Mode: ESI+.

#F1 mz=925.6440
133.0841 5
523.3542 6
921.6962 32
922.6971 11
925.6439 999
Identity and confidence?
Ion formula probably C46H94NaO16+. This ion alone may not settle the call. Retention time: 7.6 min.

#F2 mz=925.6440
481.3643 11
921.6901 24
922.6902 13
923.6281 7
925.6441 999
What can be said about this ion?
Ion formula probably C46H94NaO16+. This ion alone may not settle the call. Retention time: 7.6 min.

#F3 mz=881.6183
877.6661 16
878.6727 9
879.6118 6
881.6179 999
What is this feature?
Ion formula probably C44H90NaO15+. This ion alone may not settle the call. Retention time: 7.6 min.

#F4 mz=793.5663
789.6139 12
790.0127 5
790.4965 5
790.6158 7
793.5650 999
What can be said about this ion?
Ion formula probably C40H82NaO13+. This ion alone may not settle the call. Retention time: 7.6 min.

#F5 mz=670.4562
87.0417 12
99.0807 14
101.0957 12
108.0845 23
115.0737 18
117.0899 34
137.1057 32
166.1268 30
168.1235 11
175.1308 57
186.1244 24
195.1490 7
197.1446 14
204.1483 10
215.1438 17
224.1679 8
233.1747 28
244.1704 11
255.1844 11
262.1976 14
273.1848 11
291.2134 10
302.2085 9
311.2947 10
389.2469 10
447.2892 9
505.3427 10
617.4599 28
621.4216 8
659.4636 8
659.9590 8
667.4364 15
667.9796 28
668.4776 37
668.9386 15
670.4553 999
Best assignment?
By mass alone: 168.1235 C7H14N5+, 101.0957 C6H13O+, 99.0807 C6H11O+. No formula scored well. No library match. Retention time: 7.6 min.

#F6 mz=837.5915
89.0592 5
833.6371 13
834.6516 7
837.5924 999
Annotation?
Ion formula probably C42H86NaO14+. This ion alone may not settle the call. Retention time: 7.6 min.

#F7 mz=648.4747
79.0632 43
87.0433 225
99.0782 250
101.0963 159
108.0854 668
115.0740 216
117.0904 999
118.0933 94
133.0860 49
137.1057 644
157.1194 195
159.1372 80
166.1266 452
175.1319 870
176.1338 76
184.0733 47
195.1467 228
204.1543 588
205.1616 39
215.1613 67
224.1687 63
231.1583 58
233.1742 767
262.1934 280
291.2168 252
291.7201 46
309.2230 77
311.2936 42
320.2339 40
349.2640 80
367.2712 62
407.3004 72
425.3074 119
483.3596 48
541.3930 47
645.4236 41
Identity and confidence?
By mass alone: 101.0963 C6H13O+, 87.0433 C4H7O2+. No formula scored well. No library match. Retention time: 7.6 min.

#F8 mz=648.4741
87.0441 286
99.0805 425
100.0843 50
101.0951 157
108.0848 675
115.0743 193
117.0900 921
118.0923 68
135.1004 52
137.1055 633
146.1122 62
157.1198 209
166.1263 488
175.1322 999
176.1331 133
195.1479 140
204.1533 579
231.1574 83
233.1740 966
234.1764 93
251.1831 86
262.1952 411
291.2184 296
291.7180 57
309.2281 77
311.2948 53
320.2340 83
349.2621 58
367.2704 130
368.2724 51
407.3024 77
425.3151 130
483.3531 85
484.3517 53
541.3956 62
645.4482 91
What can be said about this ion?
By mass alone: 99.0805 C6H11O+, 87.0441 C4H7O2+. No formula scored well. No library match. Retention time: 7.6 min.
